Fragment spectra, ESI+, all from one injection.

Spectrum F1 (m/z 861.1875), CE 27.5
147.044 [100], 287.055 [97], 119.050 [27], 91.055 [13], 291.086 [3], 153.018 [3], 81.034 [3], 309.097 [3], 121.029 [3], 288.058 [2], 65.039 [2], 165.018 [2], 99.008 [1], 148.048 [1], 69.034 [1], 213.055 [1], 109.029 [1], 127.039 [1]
Tentative composition C42H37O20+.
Assigned peaks: 287.055 C15H11O6+ | 147.044 C9H7O2+ | 119.050 C8H7O+ | 91.055 C7H7+

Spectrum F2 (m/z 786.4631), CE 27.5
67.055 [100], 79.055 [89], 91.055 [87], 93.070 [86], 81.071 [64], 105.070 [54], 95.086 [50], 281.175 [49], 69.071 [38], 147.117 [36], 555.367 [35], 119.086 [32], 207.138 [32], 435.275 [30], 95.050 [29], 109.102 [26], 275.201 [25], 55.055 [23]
Small ions: 147.117 C11H15+, 119.086 C9H11+, 109.102 C8H13+, 105.070 C8H9+, 95.086 C7H11+, 95.050 C6H7O+, 93.070 C7H9+, 91.055 C7H7+. Commonly read as 91.055 (benzyl or tropylium), though other structures fit.

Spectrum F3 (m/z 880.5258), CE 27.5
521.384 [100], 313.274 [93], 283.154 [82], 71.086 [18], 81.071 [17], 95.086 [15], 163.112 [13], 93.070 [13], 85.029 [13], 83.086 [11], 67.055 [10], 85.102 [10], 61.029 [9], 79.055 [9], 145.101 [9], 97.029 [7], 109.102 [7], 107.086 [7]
Likely formula C43H74O17 ([M+NH4]+, ion C43H78NO17+).
Assigned peaks: 521.384 C31H53O6+ | 283.154 C15H23O5+ | 163.112 C11H15O+ | 145.101 C11H13+ | 109.102 C8H13+ | 107.086 C8H11+ | 97.029 C5H5O2+ | 95.086 C7H11+ | 93.070 C7H9+ | 85.102 C6H13+ | 85.029 C4H5O2+ | 83.086 C6H11+ | 81.071 C6H9+ | 79.055 C6H7+ | 71.086 C5H11+ | 67.055 C5H7+ | 61.029 C2H5O2+

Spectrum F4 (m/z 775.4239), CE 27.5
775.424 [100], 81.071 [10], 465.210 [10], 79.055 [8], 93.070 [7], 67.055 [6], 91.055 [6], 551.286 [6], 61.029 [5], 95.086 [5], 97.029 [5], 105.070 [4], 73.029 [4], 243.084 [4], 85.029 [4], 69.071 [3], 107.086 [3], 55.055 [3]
Small ions: 107.086 C8H11+, 105.070 C8H9+, 97.029 C5H5O2+, 95.086 C7H11+, 93.070 C7H9+, 91.055 C7H7+. Commonly read as 91.055 (benzyl or tropylium), though other structures fit.

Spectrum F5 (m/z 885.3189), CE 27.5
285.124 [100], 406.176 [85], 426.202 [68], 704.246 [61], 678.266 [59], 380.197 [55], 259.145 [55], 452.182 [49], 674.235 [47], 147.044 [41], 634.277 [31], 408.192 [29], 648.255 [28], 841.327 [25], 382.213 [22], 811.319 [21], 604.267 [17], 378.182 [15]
Mass differences fit C2H2O3 to 811.319.

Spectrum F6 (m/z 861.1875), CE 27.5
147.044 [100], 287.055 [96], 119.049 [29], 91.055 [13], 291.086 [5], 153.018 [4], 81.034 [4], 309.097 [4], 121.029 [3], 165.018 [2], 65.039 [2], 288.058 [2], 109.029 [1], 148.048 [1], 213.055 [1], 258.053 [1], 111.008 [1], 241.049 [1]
Tentative composition C42H37O20+.
Assigned peaks: 287.055 C15H11O6+ | 147.044 C9H7O2+ | 119.049 C8H7O+ | 91.055 C7H7+

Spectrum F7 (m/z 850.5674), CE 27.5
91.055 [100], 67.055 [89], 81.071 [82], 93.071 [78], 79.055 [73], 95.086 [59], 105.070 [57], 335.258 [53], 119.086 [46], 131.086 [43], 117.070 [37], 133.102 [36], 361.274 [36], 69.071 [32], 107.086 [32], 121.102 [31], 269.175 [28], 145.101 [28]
Small ions: 145.101 C11H13+, 133.102 C10H13+, 131.086 C10H11+, 121.102 C9H13+, 119.086 C9H11+, 117.070 C9H9+, 107.086 C8H11+, 105.070 C8H9+, 95.086 C7H11+, 93.071 C7H9+, 91.055 C7H7+, 81.071 C6H9+. Commonly read as 91.055 (benzyl or tropylium), though other structures fit.

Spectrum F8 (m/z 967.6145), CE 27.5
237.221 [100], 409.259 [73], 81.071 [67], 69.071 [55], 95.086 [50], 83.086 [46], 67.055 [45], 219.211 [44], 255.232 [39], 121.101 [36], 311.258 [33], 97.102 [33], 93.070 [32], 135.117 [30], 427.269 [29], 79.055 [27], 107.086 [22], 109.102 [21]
Small ions: 135.117 C10H15+, 121.101 C9H13+, 109.102 C8H13+, 107.086 C8H11+, 97.102 C7H13+, 95.086 C7H11+, 93.070 C7H9+, 83.086 C6H11+, 81.071 C6H9+.

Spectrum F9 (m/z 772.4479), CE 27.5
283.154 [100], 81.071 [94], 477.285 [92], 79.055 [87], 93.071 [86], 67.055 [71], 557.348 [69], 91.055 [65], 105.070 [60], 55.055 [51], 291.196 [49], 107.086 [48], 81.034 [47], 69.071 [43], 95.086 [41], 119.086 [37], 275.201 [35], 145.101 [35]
Likely formula C39H62O14 ([M+NH4]+, ion C39H66NO14+).
Assigned peaks: 477.285 C27H41O7+ | 291.196 C18H27O3+ | 283.154 C15H23O5+ | 275.201 C18H27O2+ | 145.101 C11H13+ | 119.086 C9H11+ | 107.086 C8H11+ | 105.070 C8H9+ | 95.086 C7H11+ | 93.071 C7H9+ | 91.055 C7H7+ | 81.071 C6H9+ | 81.034 C5H5O+ | 79.055 C6H7+ | 69.071 C5H9+ | 67.055 C5H7+ | 55.055 C4H7+

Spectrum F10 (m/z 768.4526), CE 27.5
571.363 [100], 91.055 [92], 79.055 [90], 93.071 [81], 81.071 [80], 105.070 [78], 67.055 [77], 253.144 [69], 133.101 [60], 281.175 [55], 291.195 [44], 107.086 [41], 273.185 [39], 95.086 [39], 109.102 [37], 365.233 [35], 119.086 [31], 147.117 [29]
Likely formula C40H62O13 ([M+NH4]+, ion C40H66NO13+).
Assigned peaks: 571.363 C34H51O7+ (loss of C6H15NO6) | 365.233 C21H33O5+ | 291.195 C18H27O3+ | 281.175 C16H25O4+ | 273.185 C18H25O2+ | 253.144 C14H21O4+ | 147.117 C11H15+ | 133.101 C10H13+ | 119.086 C9H11+ | 109.102 C8H13+ | 107.086 C8H11+ | 105.070 C8H9+ | 95.086 C7H11+ | 93.071 C7H9+ | 91.055 C7H7+ | 81.071 C6H9+ | 79.055 C6H7+ | 67.055 C5H7+

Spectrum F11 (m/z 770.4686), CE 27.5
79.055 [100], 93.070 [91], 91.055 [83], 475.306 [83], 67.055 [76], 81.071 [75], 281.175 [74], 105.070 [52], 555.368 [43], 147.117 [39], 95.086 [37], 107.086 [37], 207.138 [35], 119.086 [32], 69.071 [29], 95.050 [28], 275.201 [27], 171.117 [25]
Small ions: 171.117 C13H15+, 147.117 C11H15+, 119.086 C9H11+, 107.086 C8H11+, 105.070 C8H9+, 95.086 C7H11+, 95.050 C6H7O+, 93.070 C7H9+, 91.055 C7H7+, 81.071 C6H9+, 79.055 C6H7+. Commonly read as 91.055 (benzyl or tropylium), though other structures fit.

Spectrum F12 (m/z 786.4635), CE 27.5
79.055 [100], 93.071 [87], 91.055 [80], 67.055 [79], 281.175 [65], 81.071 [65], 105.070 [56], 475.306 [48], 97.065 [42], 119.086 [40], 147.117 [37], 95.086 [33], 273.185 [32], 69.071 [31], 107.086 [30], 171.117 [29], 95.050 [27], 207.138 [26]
Likely formula C40H64O14 ([M+NH4]+, ion C40H68NO14+).
Assigned peaks: 475.306 C28H43O6+ | 281.175 C16H25O4+ | 273.185 C18H25O2+ | 207.138 C13H19O2+ | 171.117 C13H15+ | 147.117 C11H15+ | 119.086 C9H11+ | 107.086 C8H11+ | 105.070 C8H9+ | 97.065 C6H9O+ | 95.086 C7H11+ | 95.050 C6H7O+ | 93.071 C7H9+ | 91.055 C7H7+ | 81.071 C6H9+ | 79.055 C6H7+ | 69.071 C5H9+ | 67.055 C5H7+

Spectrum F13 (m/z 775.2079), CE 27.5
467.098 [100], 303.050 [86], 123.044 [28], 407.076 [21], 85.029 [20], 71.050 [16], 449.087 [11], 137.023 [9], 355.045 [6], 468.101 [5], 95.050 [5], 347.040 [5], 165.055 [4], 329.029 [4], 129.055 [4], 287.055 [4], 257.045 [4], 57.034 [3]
Likely formula C36H38O19 ([M+H]+, ion C36H39O19+).
Assigned peaks: 467.098 C24H19O10+ | 449.087 C24H17O9+ | 407.076 C22H15O8+ | 347.040 C16H11O9+ | 303.050 C15H11O7+ | 165.055 C9H9O3+ | 137.023 C7H5O3+ | 129.055 C6H9O3+ | 123.044 C7H7O2+ | 95.050 C6H7O+ | 85.029 C4H5O2+ | 71.050 C4H7O+

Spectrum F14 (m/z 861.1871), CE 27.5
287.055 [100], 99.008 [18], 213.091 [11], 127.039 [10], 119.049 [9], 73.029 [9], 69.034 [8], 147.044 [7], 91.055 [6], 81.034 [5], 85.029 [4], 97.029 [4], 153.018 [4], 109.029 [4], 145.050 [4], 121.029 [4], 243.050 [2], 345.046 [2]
Tentative composition C42H37O20+.
Assigned peaks: 287.055 C15H11O6+ | 213.091 C14H13O2+ | 147.044 C9H7O2+ | 127.039 C6H7O3+ | 119.049 C8H7O+ | 99.008 C4H3O3+ | 97.029 C5H5O2+ | 91.055 C7H7+ | 85.029 C4H5O2+ | 81.034 C5H5O+ | 73.029 C3H5O2+ | 69.034 C4H5O+

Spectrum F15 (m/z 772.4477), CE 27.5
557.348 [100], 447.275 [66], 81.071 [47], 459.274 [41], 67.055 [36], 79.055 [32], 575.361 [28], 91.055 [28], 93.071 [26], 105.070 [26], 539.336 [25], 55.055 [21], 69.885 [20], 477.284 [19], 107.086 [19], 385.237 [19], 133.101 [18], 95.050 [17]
Small ions: 133.101 C10H13+, 107.086 C8H11+, 105.070 C8H9+, 95.050 C6H7O+, 93.071 C7H9+, 91.055 C7H7+. Commonly read as 91.055 (benzyl or tropylium), though other structures fit.

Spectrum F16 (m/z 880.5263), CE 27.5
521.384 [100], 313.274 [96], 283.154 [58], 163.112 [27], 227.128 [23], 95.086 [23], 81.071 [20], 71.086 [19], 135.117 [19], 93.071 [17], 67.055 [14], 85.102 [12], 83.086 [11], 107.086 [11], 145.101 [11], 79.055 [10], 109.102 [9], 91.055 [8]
Likely formula C43H74O17 ([M+NH4]+, ion C43H78NO17+).
Assigned peaks: 521.384 C31H53O6+ | 313.274 C19H37O3+ | 283.154 C15H23O5+ | 227.128 C12H19O4+ | 163.112 C11H15O+ | 145.101 C11H13+ | 135.117 C10H15+ | 109.102 C8H13+ | 107.086 C8H11+ | 95.086 C7H11+ | 93.071 C7H9+ | 91.055 C7H7+ | 85.102 C6H13+ | 83.086 C6H11+ | 81.071 C6H9+ | 79.055 C6H7+ | 71.086 C5H11+ | 67.055 C5H7+

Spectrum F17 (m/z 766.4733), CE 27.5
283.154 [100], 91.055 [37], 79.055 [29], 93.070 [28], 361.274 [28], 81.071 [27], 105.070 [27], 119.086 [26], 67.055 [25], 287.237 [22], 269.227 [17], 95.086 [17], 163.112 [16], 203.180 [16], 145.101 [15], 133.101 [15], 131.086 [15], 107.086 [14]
Likely formula C41H64O12 ([M+NH4]+, ion C41H68NO12+).
Assigned peaks: 287.237 C20H31O+ | 283.154 C15H23O5+ | 269.227 C20H29+ | 203.180 C15H23+ | 163.112 C11H15O+ | 145.101 C11H13+ | 133.101 C10H13+ | 131.086 C10H11+ | 119.086 C9H11+ | 107.086 C8H11+ | 105.070 C8H9+ | 95.086 C7H11+ | 93.070 C7H9+ | 91.055 C7H7+ | 81.071 C6H9+ | 79.055 C6H7+ | 67.055 C5H7+

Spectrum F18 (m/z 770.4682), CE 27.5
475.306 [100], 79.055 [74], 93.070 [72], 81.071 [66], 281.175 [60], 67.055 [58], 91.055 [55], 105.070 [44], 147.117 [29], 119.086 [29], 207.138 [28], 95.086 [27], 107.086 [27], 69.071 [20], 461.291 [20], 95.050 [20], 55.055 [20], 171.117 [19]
Small ions: 147.117 C11H15+, 119.086 C9H11+, 107.086 C8H11+, 105.070 C8H9+, 95.086 C7H11+, 95.050 C6H7O+, 93.070 C7H9+, 91.055 C7H7+, 81.071 C6H9+. Commonly read as 91.055 (benzyl or tropylium), though other structures fit.

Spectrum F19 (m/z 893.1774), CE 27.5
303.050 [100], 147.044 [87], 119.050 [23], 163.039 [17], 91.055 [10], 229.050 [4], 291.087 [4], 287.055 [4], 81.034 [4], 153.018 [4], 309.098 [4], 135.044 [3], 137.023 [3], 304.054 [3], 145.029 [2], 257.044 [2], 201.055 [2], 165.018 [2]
Tentative composition C42H37O22+.
Assigned peaks: 303.050 C15H11O7+ | 291.087 C15H15O6+ | 287.055 C15H11O6+ | 229.050 C13H9O4+ | 163.039 C9H7O3+ | 147.044 C9H7O2+ | 119.050 C8H7O+ | 91.055 C7H7+

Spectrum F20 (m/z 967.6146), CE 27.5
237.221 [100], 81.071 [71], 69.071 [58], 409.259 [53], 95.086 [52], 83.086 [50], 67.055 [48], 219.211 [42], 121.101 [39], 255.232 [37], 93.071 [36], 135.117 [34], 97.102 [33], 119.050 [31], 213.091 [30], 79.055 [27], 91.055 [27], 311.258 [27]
Small ions: 135.117 C10H15+, 121.101 C9H13+, 97.102 C7H13+, 95.086 C7H11+, 93.071 C7H9+, 91.055 C7H7+, 83.086 C6H11+, 79.055 C6H7+. Commonly read as 91.055 (benzyl or tropylium), though other structures fit.

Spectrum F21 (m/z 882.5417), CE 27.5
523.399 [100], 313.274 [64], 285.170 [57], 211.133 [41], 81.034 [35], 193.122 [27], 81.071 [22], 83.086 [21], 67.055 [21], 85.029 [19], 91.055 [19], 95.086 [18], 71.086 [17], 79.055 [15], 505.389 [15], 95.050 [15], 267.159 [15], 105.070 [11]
Likely formula C43H76O17 ([M+NH4]+, ion C43H80NO17+).
Assigned peaks: 523.399 C31H55O6+ | 313.274 C19H37O3+ | 285.170 C15H25O5+ | 267.159 C15H23O4+ | 211.133 C12H19O3+ | 193.122 C12H17O2+ | 105.070 C8H9+ | 95.086 C7H11+ | 95.050 C6H7O+ | 91.055 C7H7+ | 85.029 C4H5O2+ | 83.086 C6H11+ | 81.071 C6H9+ | 81.034 C5H5O+ | 79.055 C6H7+ | 71.086 C5H11+ | 67.055 C5H7+

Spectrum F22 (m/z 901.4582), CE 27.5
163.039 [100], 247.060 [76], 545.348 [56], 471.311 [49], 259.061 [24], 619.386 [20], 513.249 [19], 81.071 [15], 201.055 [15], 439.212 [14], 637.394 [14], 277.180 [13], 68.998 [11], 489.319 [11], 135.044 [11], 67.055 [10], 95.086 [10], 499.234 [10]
Tentative composition C48H69O16+.
Assigned peaks: 619.386 C35H55O9+ | 545.348 C32H49O7+ | 513.249 C29H37O8+ | 499.234 C28H35O8+ | 471.311 C29H43O5+ | 439.212 C26H31O6+ | 277.180 C17H25O3+ | 259.061 C14H11O5+ | 247.060 C13H11O5+ | 201.055 C12H9O3+ | 163.039 C9H7O3+ | 135.044 C8H7O2+ | 95.086 C7H11+ | 81.071 C6H9+ | 68.998 C3HO2+ | 67.055 C5H7+

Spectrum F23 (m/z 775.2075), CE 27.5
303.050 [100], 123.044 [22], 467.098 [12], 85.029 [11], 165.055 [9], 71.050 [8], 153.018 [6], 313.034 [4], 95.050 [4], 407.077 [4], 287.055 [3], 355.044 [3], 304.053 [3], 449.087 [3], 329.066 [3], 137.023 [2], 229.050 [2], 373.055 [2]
Likely formula C36H38O19 ([M+H]+, ion C36H39O19+).
Assigned peaks: 467.098 C24H19O10+ | 313.034 C16H9O7+ | 303.050 C15H11O7+ | 165.055 C9H9O3+ | 153.018 C7H5O4+ | 123.044 C7H7O2+ | 95.050 C6H7O+ | 85.029 C4H5O2+ | 71.050 C4H7O+

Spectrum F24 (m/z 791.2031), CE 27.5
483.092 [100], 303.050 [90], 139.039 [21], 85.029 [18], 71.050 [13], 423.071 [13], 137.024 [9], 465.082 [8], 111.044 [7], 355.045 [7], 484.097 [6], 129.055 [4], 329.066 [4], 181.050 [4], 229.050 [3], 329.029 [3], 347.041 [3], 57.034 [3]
Likely formula C36H38O20 ([M+H]+, ion C36H39O20+).
Assigned peaks: 483.092 C24H19O11+ | 465.082 C24H17O10+ | 329.066 C17H13O7+ | 303.050 C15H11O7+ | 139.039 C7H7O3+ | 137.024 C7H5O3+ | 129.055 C6H9O3+ | 111.044 C6H7O2+ | 85.029 C4H5O2+ | 71.050 C4H7O+

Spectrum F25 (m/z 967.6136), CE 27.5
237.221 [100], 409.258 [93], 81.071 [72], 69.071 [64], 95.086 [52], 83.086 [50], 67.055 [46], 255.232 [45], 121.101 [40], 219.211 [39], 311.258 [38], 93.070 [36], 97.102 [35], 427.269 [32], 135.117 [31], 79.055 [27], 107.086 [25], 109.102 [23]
Small ions: 135.117 C10H15+, 121.101 C9H13+, 109.102 C8H13+, 107.086 C8H11+, 97.102 C7H13+, 95.086 C7H11+, 93.070 C7H9+, 83.086 C6H11+, 81.071 C6H9+, 79.055 C6H7+.

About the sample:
Source given for the study: Nephrolepis auriculata
Instrument: Q Exactive
Data set: Reference metabolome of Nephrolepis auriculata, several tissues, redundant spectra removed
